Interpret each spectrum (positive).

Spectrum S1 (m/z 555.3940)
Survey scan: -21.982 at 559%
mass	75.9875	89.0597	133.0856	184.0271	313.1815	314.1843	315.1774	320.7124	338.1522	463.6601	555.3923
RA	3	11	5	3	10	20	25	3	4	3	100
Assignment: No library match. Formula: undetermined. Small ions: 89.0597 C4H9O2+. Commonly read as 89.0597 (polyethylene glycol unit), though other structures fit. Observed at 5.7 min. Collision energy 35.

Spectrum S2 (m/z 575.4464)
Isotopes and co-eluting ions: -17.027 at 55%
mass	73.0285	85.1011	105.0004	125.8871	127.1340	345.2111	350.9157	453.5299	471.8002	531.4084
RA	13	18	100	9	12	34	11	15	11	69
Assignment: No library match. Formula: undetermined. Small ions: 85.1011 C6H13+, 73.0285 C3H5O2+. Observed at 5.7 min. Collision energy 35.

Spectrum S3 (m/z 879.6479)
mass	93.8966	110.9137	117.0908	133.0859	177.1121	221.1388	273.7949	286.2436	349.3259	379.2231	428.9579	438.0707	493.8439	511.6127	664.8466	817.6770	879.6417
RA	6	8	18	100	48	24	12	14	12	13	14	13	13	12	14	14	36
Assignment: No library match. Formula: undetermined. Small ions: 117.0908 C6H13O2+. Observed at 6.1 min. Collision energy 35.

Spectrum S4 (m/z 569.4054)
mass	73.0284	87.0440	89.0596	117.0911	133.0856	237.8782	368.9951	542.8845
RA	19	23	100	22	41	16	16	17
assignment	C3H5O2+	C4H7O2+	-	C6H13O2+	-	-	-	-
Assignment: Best ion formula, uncertain: C32H57O8+. Estimated probability 0.67. The spectrum may be mixed. Observed at 5.4 min. Collision energy 35.
Candidates for C32H56O8 [M+H]+, with the chance of each: CC(CCC(=O)OCCOCCOCCOCCO)C1CCC2C3CC(O)C4CC(O)CCC4(C)C3CCC12C 7%; CC(CCC(=O)OCCOCCOCCOCCO)C1CCC2C3C(O)CC4CC(O)CCC4(C)C3CCC12C 4%; none of these 89%

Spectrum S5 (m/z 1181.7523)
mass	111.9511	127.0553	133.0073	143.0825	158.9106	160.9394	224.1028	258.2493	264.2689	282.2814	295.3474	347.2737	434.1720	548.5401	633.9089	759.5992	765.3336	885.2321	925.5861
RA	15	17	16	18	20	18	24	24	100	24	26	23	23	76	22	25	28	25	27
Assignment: Tentatively GM3 d18:1/18:0, CCCCCCCCCCCCCC=CC(O)C(COC1OC(CO)C(OC2OC(CO)C(O)C(OC3(C(=O)O)CC(O)C(NC(C)=O)C(C(O)C(O)CO)O3)C2O)C(O)C1O)NC(=O)CCCCCCCCCCCCCCCCC or a related isomer (C59H108N2O21, [M+H]+). Observed at 5.9 min. Collision energy 35.

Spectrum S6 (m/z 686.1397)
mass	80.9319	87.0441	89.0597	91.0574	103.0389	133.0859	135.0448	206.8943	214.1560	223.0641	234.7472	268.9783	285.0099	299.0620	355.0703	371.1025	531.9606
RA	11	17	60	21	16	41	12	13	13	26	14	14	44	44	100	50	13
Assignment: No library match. Formula: undetermined. Small ions: 103.0389 C4H7O3+, 89.0597 C4H9O2+, 87.0441 C4H7O2+. Commonly read as 89.0597 (polyethylene glycol unit), though other structures fit. Observed at 5.4 min. Collision energy 35.

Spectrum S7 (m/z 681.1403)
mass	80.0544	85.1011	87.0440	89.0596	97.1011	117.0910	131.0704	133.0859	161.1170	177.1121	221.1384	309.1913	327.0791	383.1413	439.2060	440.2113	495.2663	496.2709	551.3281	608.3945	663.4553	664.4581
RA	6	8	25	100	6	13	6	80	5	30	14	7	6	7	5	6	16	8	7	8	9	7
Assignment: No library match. Tentative formulas, best first: C28H29N2O18+ (70% of fragment height). Small ions: 161.1170 C8H17O3+, 131.0704 C6H11O3+, 117.0910 C6H13O2+, 97.1011 C7H13+, 89.0596 C4H9O2+, 87.0440 C4H7O2+, 85.1011 C6H13+. Commonly read as 89.0596 (polyethylene glycol unit), though other structures fit. The spectrum may be mixed. Observed at 5.5 min. Collision energy 35.

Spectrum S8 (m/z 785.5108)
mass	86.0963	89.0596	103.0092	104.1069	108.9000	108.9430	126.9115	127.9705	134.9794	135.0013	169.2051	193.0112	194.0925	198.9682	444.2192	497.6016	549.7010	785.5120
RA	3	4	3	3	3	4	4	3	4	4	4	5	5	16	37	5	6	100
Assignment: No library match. Formula: undetermined. Small ions: 104.1069 C5H14NO+, 89.0596 C4H9O2+, 86.0963 C5H12N+. Observed at 5.4 min. Collision energy 35.

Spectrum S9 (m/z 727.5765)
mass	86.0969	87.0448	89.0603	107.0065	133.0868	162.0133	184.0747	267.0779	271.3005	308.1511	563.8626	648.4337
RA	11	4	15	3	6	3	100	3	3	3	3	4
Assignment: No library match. Formula: undetermined. Small ions: 89.0603 C4H9O2+, 86.0969 C5H12N+. Commonly read as 89.0603 (polyethylene glycol unit), though other structures fit. The spectrum may be mixed. Observed at 5.6 min. Collision energy 35.

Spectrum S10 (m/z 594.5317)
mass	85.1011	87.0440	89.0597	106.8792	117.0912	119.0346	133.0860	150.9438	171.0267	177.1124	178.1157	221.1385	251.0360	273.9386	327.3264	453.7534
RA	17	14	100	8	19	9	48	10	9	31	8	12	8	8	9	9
assignment	C6H13+	C4H7O2+	-	-	C6H13O2+	C4H7O4+	-	-	-	-	-	-	-	-	-	-
Assignment: Ion C33H72NO7+, likely [M+NH4]+ of C33H68O7; structure open. Estimated probability 0.87. The spectrum may be mixed. Observed at 5.2 min. Collision energy 35.
Candidates for C33H68O7 [M+NH4]+, with the chance of each: CCCCCCCCCCCCCCCCCCCCCOCCOCCOCCOCCOCCOCCO (in silico) 20%; none of these 80%

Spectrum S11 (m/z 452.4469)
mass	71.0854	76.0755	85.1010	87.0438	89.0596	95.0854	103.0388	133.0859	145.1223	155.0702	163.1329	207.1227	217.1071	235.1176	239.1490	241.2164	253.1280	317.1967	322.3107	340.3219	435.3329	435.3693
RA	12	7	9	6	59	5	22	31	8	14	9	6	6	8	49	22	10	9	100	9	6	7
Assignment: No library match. Formula: undetermined. Small ions: 163.1329 C8H19O3+, 155.0702 C8H11O3+, 145.1223 C8H17O2+, 103.0388 C4H7O3+, 95.0854 C7H11+, 89.0596 C4H9O2+, 87.0438 C4H7O2+, 85.1010 C6H13+, 76.0755 C3H10NO+, 71.0854 C5H11+. Commonly read as 89.0596 (polyethylene glycol unit), though other structures fit. The spectrum may be mixed. Observed at 6.1 min. Collision energy 35.

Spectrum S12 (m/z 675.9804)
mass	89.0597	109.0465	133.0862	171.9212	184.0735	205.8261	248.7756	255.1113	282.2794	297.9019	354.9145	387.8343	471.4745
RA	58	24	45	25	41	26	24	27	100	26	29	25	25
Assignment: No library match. Formula: undetermined. Small ions: 89.0597 C4H9O2+. Commonly read as 89.0597 (polyethylene glycol unit), though other structures fit. Observed at 5.9 min. Collision energy 35.

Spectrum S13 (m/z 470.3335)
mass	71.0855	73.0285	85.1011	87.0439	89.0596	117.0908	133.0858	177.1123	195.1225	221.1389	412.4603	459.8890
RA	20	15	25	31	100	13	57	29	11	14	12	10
assignment	C5H11+	C3H5O2+	C6H13+	C4H7O2+	C4H9O2+	C6H13O2+	-	C8H17O4+	C8H19O5+	C10H21O5+	-	-
Assignment: Best ion formula, uncertain: C22H48NO9+. Estimated probability 0.60. The spectrum may be mixed. Observed at 5.4 min. Collision energy 35.
Candidates for C22H44O9 [M+NH4]+, with the chance of each: CCCCCCOCCOCCOCCOCCOCCOCCOCCOC(C)=O 13%; CCCCCCOCCOCCOCCOCCOCCOCCOCCC(=O)OC 7%; none of these 80%

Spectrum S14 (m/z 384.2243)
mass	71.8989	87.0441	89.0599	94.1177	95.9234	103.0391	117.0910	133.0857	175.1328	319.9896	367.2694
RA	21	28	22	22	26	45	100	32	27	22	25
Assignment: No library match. Tentative formulas, best first: C16H34NO9+ (61% of fragment height). Small ions: 117.0910 C6H13O2+, 103.0391 C4H7O3+, 89.0599 C4H9O2+, 87.0441 C4H7O2+. Commonly read as 89.0599 (polyethylene glycol unit), though other structures fit. Observed at 5.2 min. Collision energy 35.

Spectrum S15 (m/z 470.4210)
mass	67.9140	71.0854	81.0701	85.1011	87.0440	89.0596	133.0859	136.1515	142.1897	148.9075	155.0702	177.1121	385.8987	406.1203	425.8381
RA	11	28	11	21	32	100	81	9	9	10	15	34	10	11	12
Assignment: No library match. Formula: undetermined. Small ions: 155.0702 C8H11O3+, 89.0596 C4H9O2+, 87.0440 C4H7O2+, 85.1011 C6H13+, 81.0701 C6H9+, 71.0854 C5H11+. Commonly read as 89.0596 (polyethylene glycol unit), though other structures fit. The spectrum may be mixed. Observed at 5.9 min. Collision energy 35.

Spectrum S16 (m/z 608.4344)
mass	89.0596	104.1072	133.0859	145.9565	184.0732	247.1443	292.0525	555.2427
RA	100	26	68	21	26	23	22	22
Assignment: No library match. Formula: undetermined. Small ions: 104.1072 C5H14NO+, 89.0596 C4H9O2+. Commonly read as 104.1072 (choline), 89.0596 (polyethylene glycol unit), though other structures fit. Observed at 5.2 min. Collision energy 35.

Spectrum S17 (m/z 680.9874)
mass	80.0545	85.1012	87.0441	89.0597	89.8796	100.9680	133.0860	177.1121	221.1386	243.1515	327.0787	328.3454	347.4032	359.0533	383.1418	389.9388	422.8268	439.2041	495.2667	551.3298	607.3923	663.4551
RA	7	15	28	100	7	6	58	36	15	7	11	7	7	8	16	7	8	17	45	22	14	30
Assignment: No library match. Formula: undetermined. Small ions: 89.0597 C4H9O2+, 87.0441 C4H7O2+, 85.1012 C6H13+. Commonly read as 89.0597 (polyethylene glycol unit), though other structures fit. Observed at 5.3 min. Collision energy 35.

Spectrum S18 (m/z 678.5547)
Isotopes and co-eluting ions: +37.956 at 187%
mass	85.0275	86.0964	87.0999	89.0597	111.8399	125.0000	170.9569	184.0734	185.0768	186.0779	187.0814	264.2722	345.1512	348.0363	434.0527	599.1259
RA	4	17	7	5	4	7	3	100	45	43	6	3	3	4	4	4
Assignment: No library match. Formula: undetermined. Small ions: 89.0597 C4H9O2+, 86.0964 C5H12N+. Observed at 5.3 min. Collision energy 35.

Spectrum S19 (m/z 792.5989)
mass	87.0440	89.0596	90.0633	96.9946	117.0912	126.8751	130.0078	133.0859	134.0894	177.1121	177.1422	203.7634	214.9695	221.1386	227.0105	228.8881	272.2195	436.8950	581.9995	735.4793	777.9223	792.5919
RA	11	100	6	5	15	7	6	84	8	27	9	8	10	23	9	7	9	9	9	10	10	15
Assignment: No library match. Formula: undetermined. Small ions: 117.0912 C6H13O2+, 89.0596 C4H9O2+, 87.0440 C4H7O2+. Commonly read as 89.0596 (polyethylene glycol unit), though other structures fit. The spectrum may be mixed. Observed at 5.3 min. Collision energy 35.

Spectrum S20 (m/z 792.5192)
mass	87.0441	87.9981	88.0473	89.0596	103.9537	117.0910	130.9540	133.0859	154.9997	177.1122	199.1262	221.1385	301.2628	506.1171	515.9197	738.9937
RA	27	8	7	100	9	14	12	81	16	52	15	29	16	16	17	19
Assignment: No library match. Formula: undetermined. Small ions: 117.0910 C6H13O2+, 89.0596 C4H9O2+, 87.0441 C4H7O2+. Commonly read as 89.0596 (polyethylene glycol unit), though other structures fit. Observed at 5.3 min. Collision energy 35.

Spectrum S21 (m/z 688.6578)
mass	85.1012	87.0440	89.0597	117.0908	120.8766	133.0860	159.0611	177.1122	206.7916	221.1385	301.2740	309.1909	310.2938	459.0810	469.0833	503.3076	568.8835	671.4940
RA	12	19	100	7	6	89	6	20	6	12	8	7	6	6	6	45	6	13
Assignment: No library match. Formula: undetermined. Small ions: 117.0908 C6H13O2+, 89.0597 C4H9O2+, 87.0440 C4H7O2+, 85.1012 C6H13+. Commonly read as 89.0597 (polyethylene glycol unit), though other structures fit. Observed at 5.1 min. Collision energy 35.

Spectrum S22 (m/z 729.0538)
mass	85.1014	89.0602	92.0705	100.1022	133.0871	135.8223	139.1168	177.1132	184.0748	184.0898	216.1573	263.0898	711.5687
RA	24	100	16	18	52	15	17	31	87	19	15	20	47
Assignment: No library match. Formula: undetermined. Small ions: 92.0705 C3H10NO2+, 89.0602 C4H9O2+, 85.1014 C6H13+. Commonly read as 89.0602 (polyethylene glycol unit), though other structures fit. Observed at 5.8 min. Collision energy 35.

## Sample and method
Species: Homo sapiens
Instrument: Obitrap ID-X Tribrid
Time: 2-10 days (fresh, pre-placement)
Clinical group: deceased body donor
Decomposition stage: Fresh
Material: tibial bone
Method: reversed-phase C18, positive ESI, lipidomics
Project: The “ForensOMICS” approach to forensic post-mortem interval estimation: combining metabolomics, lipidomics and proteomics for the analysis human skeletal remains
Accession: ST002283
